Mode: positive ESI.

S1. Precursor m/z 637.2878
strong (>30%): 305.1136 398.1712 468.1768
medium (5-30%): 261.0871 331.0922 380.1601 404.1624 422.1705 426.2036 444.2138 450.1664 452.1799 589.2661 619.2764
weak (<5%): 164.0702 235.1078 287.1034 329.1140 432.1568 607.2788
Best ion formula, uncertain: C32H45O13+. A better scan would help confirm this. Some main peaks are unassigned, so the spectrum may be mixed. RT = 321 s

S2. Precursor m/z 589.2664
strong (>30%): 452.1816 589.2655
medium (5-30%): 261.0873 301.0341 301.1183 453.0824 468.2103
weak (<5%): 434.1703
C32H37N4O7+; most likely C32H36N4O7 as [M+H]+. No structure assigned. RT = 320 s.
Peak formulas, by exact mass: m/z 261.0873 C13H13N2O4+; m/z 301.0341 C15H9O7+; m/z 301.1183 C16H17N2O4+; m/z 434.1703 C24H24N3O5+; m/z 452.1816 C24H26N3O6+; m/z 589.2655 C32H37N4O7+ precursor

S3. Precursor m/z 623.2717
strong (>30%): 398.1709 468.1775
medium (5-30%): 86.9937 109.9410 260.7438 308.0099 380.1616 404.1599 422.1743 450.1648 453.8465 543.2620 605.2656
C32H39N4O9+; most likely C32H38N4O9 as [M+H]+. No structure assigned. A better scan would help confirm this. RT = 320 s.
Peak formulas, by exact mass: m/z 380.1616 C21H22N3O4+; m/z 398.1709 C21H24N3O5+; m/z 404.1599 C23H22N3O4+; m/z 450.1648 C24H24N3O6+; m/z 468.1775 C24H26N3O7+

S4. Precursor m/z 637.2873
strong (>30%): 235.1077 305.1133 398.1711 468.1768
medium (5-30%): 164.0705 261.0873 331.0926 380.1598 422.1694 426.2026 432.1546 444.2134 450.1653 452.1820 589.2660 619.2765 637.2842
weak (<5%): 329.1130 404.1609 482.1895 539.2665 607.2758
Best ion formula, uncertain: C32H45O13+. A better scan would help confirm this. Some main peaks are unassigned, so the spectrum may be mixed. RT = 318 s

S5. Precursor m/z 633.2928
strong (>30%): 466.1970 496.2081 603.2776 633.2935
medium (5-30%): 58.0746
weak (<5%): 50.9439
Candidate ion formulas, none certain: C33H45O12+ 0.09. RT = 316 s

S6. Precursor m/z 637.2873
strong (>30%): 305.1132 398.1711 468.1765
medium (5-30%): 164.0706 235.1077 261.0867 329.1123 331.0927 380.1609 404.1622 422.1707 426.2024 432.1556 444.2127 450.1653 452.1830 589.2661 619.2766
Best ion formula, uncertain: C32H45O13+. A better scan would help confirm this. Some main peaks are unassigned, so the spectrum may be mixed. RT = 319 s

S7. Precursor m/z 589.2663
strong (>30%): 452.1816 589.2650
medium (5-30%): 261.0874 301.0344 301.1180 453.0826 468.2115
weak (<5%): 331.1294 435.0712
C32H37N4O7+; most likely C32H36N4O7 as [M+H]+. No structure assigned. RT = 319 s.
Peak formulas, by exact mass: m/z 261.0874 C13H13N2O4+; m/z 301.1180 C16H17N2O4+; m/z 331.1294 C17H19N2O5+; m/z 452.1816 C24H26N3O6+; m/z 468.2115 C25H30N3O6+; m/z 589.2650 C32H37N4O7+ precursor

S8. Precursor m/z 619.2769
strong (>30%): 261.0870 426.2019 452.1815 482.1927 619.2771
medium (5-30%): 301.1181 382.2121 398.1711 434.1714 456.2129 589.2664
Best ion formula, uncertain: C33H39N4O8+. A better scan would help confirm this. RT = 320 s.
Peak formulas, by exact mass: m/z 261.0870 C13H13N2O4+; m/z 301.1181 C16H17N2O4+; m/z 382.2121 C22H28N3O3+; m/z 398.1711 C21H24N3O5+; m/z 426.2019 C23H28N3O5+; m/z 434.1714 C24H24N3O5+; m/z 452.1815 C24H26N3O6+; m/z 456.2129 C24H30N3O6+; m/z 482.1927 C25H28N3O7+; m/z 589.2664 C32H37N4O7+; m/z 619.2771 C33H39N4O8+ precursor

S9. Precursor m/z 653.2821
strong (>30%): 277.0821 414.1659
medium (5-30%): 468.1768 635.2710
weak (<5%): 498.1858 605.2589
C32H45O14+; most likely C32H44O14 as [M+H]+. No structure assigned. A better scan would help confirm this. RT = 318 s.
Peak formulas, by exact mass: m/z 414.1659 C23H26O7+•; m/z 605.2589 C31H41O12+; m/z 635.2710 C32H43O13+

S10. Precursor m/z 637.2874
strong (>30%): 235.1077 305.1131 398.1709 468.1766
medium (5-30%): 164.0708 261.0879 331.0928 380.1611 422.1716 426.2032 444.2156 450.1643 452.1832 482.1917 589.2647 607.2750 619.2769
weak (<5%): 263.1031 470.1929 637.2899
Best ion formula, uncertain: C32H45O13+. A better scan would help confirm this. Some main peaks are unassigned, so the spectrum may be mixed. RT = 317 s

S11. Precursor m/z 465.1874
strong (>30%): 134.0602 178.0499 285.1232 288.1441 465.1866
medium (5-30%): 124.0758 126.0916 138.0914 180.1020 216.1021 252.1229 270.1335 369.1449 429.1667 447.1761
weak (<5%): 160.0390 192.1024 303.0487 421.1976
C22H29N2O9+; most likely C22H28N2O9 as [M+H]+. No structure assigned. A better scan would help confirm this. RT = 321 s.
Peak formulas, by exact mass: m/z 124.0758 C7H10NO+; m/z 126.0916 C7H12NO+; m/z 134.0602 C8H8NO+; m/z 138.0914 C8H12NO+; m/z 160.0390 C9H6NO2+; m/z 178.0499 C9H8NO3+; m/z 180.1020 C10H14NO2+; m/z 192.1024 C11H14NO2+; m/z 216.1021 C13H14NO2+; m/z 252.1229 C13H18NO4+; m/z 270.1335 C13H20NO5+; m/z 285.1232 C16H17N2O3+; m/z 288.1441 C13H22NO6+; m/z 303.0487 C15H11O7+; m/z 369.1449 C20H21N2O5+; m/z 421.1976 C21H29N2O7+; m/z 429.1667 C22H25N2O7+; m/z 447.1761 C22H27N2O8+; m/z 465.1866 C22H29N2O9+ precursor

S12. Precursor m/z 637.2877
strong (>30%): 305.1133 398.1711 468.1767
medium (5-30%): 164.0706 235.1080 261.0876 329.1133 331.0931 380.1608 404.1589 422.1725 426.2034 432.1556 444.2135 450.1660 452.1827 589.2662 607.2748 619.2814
Best ion formula, uncertain: C32H45O13+. A better scan would help confirm this. Some main peaks are unassigned, so the spectrum may be mixed. RT = 320 s

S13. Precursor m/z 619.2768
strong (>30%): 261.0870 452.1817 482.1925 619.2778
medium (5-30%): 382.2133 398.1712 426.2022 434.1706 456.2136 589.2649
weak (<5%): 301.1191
Best ion formula, uncertain: C33H39N4O8+. RT = 318 s.
Peak formulas, by exact mass: m/z 261.0870 C13H13N2O4+; m/z 301.1191 C16H17N2O4+; m/z 382.2133 C22H28N3O3+; m/z 398.1712 C21H24N3O5+; m/z 426.2022 C23H28N3O5+; m/z 434.1706 C24H24N3O5+; m/z 452.1817 C24H26N3O6+; m/z 456.2136 C24H30N3O6+; m/z 482.1925 C25H28N3O7+; m/z 589.2649 C32H37N4O7+; m/z 619.2778 C33H39N4O8+ precursor

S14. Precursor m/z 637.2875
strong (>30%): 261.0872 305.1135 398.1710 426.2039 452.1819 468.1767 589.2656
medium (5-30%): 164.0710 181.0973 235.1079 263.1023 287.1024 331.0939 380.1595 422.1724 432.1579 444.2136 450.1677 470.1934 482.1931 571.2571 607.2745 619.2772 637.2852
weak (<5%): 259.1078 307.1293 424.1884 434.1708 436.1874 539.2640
Candidate ion formulas, none certain: C33H41N4O9+ 0.15. Neutral losses: H2O to 619.2772. RT = 316 s

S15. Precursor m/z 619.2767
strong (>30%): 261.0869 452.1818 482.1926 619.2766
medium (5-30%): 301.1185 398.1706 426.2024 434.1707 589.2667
C33H39N4O8+; most likely C33H38N4O8 as [M+H]+. No structure assigned. RT = 317 s.
Peak formulas, by exact mass: m/z 261.0869 C13H13N2O4+; m/z 301.1185 C16H17N2O4+; m/z 398.1706 C21H24N3O5+; m/z 426.2024 C23H28N3O5+; m/z 434.1707 C24H24N3O5+; m/z 452.1818 C24H26N3O6+; m/z 482.1926 C25H28N3O7+; m/z 589.2667 C32H37N4O7+; m/z 619.2766 C33H39N4O8+ precursor

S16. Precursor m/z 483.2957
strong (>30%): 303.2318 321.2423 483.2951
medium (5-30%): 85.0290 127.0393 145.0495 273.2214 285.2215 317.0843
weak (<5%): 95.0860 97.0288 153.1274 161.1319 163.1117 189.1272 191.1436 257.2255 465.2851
C26H43O8+; most likely C26H42O8 as [M+H]+. No structure assigned. Class: Prenol lipids. RT = 317 s.
Peak formulas, by exact mass: m/z 85.0290 C4H5O2+; m/z 95.0860 C7H11+; m/z 97.0288 C5H5O2+; m/z 127.0393 C6H7O3+; m/z 145.0495 C6H9O4+; m/z 153.1274 C10H17O+; m/z 161.1319 C12H17+; m/z 163.1117 C11H15O+; m/z 189.1272 C13H17O+; m/z 191.1436 C13H19O+; m/z 257.2255 C19H29+; m/z 273.2214 C19H29O+; m/z 285.2215 C20H29O+; m/z 303.2318 C20H31O2+; m/z 321.2423 C20H33O3+; m/z 465.2851 C26H41O7+; m/z 483.2951 C26H43O8+ precursor

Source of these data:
Species: Juniperus horizontalis
MS platform: Orbitrap Fusion
This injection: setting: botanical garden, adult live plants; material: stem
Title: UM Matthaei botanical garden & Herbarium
Tags: Plant peptides
Repository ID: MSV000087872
